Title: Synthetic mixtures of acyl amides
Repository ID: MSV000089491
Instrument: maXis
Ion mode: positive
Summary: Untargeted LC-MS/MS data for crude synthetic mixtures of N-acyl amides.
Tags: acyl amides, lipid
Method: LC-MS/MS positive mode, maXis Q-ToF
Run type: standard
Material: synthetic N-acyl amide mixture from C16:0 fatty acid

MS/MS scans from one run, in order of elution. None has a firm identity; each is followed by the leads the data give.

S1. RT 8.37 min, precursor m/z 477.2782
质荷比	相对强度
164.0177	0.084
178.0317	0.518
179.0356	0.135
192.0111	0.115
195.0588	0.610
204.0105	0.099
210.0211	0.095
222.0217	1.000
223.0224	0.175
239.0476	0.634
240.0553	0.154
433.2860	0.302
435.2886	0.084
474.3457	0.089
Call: Neutral losses: CO2 to 433.2860.

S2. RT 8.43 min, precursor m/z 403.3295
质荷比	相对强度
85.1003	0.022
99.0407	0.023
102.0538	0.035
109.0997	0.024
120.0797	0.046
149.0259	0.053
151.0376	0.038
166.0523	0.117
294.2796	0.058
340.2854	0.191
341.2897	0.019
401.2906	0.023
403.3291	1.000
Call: C23H44N2NaO2+; most likely C23H44N2O2 as [M+Na]+. No structure assigned. Another ion of the same compound would help confirm this. Confidence 0.86.
Peaks:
- 403.3291 C23H44N2NaO2+ (precursor)
- 294.2796 C19H36NO+ (C4H8NNaO lost)
- 120.0797 C8H10N+
- 102.0538 C4H8NO2+
- 99.0407 C3H8NaO2+
- 85.1003 C6H13+

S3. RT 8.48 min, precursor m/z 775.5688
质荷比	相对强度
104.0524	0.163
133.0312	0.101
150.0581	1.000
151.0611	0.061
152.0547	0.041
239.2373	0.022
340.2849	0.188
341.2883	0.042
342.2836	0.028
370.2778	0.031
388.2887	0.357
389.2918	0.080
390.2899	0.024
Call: [2M+H]+ of C21H41NO3S; a weak lead is Met-C16:0, CCCCCCCCCCCCCCCC(=O)NC(CCSC)C(=O)O or something close to it. Another ion of the same compound would help confirm this. Confidence 0.66.
Peaks:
- 388.2887 C21H42NO3S+
- 340.2849 C20H38NO3+
- 152.0547 C4H10NO5+
- 150.0581 C5H12NO2S+
- 133.0312 C5H9O2S+
- 104.0524 C4H10NS+

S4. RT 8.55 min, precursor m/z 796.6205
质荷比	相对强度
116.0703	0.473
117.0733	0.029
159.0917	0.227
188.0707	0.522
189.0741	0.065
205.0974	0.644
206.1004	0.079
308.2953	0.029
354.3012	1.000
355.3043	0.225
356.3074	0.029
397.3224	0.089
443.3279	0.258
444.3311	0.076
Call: Fragments with one fitting formula: 159.0917 C10H11N2+, 116.0703 C5H10NO2+.

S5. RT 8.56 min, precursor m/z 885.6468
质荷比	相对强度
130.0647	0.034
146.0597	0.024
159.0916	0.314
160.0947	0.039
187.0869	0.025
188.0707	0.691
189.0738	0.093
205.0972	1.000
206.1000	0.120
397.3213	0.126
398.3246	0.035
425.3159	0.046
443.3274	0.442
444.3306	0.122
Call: [2M+H]+ of C27H42N2O3; a weak lead is C16:0 N-Acyl Tryptophan, CCCCCCCCCCCCCCCC(=O)NC(Cc1c[nH]c2ccccc12)C(=O)O or something close to it. Likely class: Carboxylic acids and derivatives. Another ion of the same compound would help confirm this. Confidence 0.59.
Peaks:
- 443.3274 C27H43N2O3+
- 425.3159 C27H41N2O2+
- 397.3213 C26H41N2O+
- 205.0972 C11H13N2O2+
- 188.0707 C11H10NO2+
- 159.0916 C10H11N2+

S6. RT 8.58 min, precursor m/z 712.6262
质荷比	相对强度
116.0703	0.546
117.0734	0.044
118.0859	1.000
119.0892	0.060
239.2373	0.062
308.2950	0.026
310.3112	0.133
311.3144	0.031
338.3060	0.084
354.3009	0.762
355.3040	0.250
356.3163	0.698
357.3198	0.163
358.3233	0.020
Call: Ranked ion formulas (unconfirmed): C46H82NO4+ (68% of fragment height). Assuming C46H82NO4+: fragments: 356.3163 C21H42NO3+, 354.3009 C21H40NO3+, 338.3060 C21H40NO2+, 239.2373 C16H31O+.

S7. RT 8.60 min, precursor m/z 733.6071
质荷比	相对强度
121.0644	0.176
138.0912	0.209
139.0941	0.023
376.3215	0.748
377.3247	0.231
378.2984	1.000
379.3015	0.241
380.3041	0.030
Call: [2M+Na]+ of C21H41NO3; a weak lead is N-Palmitoyl valine, CCCCCCCCCCCCCCCC(=O)NC(C(=O)O)C(C)C or something close to it. Likely class: Carboxylic acids and derivatives. Another ion of the same compound would help confirm this. Confidence 0.63.
Peaks:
- 376.3215 C24H42NO2+
- 138.0912 C8H12NO+
- 121.0644 C8H9O+

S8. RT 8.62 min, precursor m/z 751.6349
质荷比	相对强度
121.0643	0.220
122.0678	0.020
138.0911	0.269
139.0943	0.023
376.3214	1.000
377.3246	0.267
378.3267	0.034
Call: Possibly a dimer of the ion at 376.3214. Fragments with one fitting formula: 138.0911 C8H12NO+, 121.0643 C8H9O+. Ranked ion formulas (unconfirmed): C41H88N2O7P+ (95% of fragment height).

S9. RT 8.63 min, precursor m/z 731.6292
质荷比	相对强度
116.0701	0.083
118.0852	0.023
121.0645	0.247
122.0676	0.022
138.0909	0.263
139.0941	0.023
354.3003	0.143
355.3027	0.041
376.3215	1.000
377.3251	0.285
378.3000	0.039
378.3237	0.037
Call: Fragments with one fitting formula: 138.0909 C8H12NO+, 121.0645 C8H9O+, 116.0701 C5H10NO2+.

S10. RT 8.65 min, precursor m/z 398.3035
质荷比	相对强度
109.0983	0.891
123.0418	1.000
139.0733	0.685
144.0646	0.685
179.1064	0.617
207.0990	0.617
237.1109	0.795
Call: Ion formula probably C24H41NNaO2+. Another ion of the same compound would help confirm this. Confidence 0.55.
Peaks:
- 179.1064 C11H15O2+
- 139.0733 C6H12NaO2+
- 123.0418 C5H8NaO2+

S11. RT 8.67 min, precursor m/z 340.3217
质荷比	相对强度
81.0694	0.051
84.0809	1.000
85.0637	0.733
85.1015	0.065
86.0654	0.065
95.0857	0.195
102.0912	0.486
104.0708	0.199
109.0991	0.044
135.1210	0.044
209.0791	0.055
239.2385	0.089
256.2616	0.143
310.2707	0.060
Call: [M+H]+ of C21H41NO2; a weak lead is N-(4-oxopentyl)hexadecanamide, CCCCCCCCCCCCCCCC(=O)NCCCC(C)=O or something close to it. Likely class: Carboxylic acids and derivatives. Confidence 0.53.
Peaks:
- 104.0708 C4H10NO2+
- 102.0912 C5H12NO+
- 95.0857 C7H11+
- 85.1015 C6H13+
- 85.0637 C5H9O+
- 84.0809 C5H10N+
- 81.0694 C6H9+
Candidates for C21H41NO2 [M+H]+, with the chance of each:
- N-(4-oxopentyl)hexadecanamide, CCCCCCCCCCCCCCCC(=O)NCCCC(C)=O: 39%
- N-(4-hydroxypent-4-enyl)hexadecanamide, C=C(O)CCCNC(=O)CCCCCCCCCCCCCCC: 24%
- other: 37%

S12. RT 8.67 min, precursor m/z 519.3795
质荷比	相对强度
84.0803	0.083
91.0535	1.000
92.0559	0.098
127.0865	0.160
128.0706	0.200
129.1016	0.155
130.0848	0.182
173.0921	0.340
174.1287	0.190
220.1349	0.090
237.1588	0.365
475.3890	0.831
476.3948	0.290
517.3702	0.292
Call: Ion formula probably C30H51N2O5+. Confidence 0.85.
Peaks:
- 475.3890 C29H51N2O3+ (CO2 lost)
- 237.1588 C13H21N2O2+
- 173.0921 C7H13N2O3+
- 129.1016 C6H13N2O+
- 128.0706 C6H10NO2+
- 127.0865 C6H11N2O+
- 91.0535 C7H7+
- 84.0803 C5H10N+
Candidates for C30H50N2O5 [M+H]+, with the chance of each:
- CCCCCCCCCCCCCCCC(=O)NCCCCC(NC(=O)OCc1ccccc1)C(=O)O: 10%
- other: 90%

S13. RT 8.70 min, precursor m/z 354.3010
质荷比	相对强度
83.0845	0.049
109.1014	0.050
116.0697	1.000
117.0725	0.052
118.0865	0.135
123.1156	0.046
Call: [M+H]+ of C21H39NO3; a weak lead is N-Palmitoyl proline, CCCCCCCCCCCCCCCC(=O)N1CCCC1C(=O)O or something close to it. Likely class: Carboxylic acids and derivatives. Confidence 0.66.
Peaks:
- 123.1156 C9H15+
- 118.0865 C5H12NO2+
- 116.0697 C5H10NO2+
- 109.1014 C8H13+
- 83.0845 C6H11+
Candidates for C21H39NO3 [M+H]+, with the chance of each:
- N-Palmitoyl proline, CCCCCCCCCCCCCCCC(=O)N1CCCC1C(=O)O: 66%
- other: 34%

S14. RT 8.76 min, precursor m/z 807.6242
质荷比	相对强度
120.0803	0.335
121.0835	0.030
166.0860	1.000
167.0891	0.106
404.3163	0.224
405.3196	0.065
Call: [2M+H]+ of C25H41NO3; a weak lead is Phe-C16:0, CCCCCCCCCCCCCCCC(=O)NC(Cc1ccccc1)C(=O)O or something close to it. Another ion of the same compound would help confirm this. Confidence 0.64.
Peaks:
- 404.3163 C25H42NO3+
- 166.0860 C9H12NO2+
- 120.0803 C8H10N+

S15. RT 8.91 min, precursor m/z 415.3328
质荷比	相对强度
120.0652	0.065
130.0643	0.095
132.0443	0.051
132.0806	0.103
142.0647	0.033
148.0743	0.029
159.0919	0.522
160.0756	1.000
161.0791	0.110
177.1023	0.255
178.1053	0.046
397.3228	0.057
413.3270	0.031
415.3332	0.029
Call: [M+H]+ of C26H42N2O2; a weak lead is C16 0 N-Acyl Serotonin, CCCCCCCCCCCCCCCC(=O)NCCc1c[nH]c2ccc(O)cc12 or something close to it. Likely class: Indoles and derivatives. Confidence 0.54.
Peaks:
- 177.1023 C10H13N2O+
- 160.0756 C10H10NO+
- 159.0919 C10H11N2+
- 132.0806 C9H10N+
- 132.0443 C8H6NO+
- 130.0643 C9H8N+
Candidates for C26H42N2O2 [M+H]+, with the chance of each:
- C16 0 N-Acyl Serotonin, CCCCCCCCCCCCCCCC(=O)NCCc1c[nH]c2ccc(O)cc12: 54%
- N-[2-(1-hydroxyindol-3-yl)ethyl]hexadecanamide, CCCCCCCCCCCCCCCC(=O)NCCc1cn(O)c2ccccc12: 6%
- other: 40%
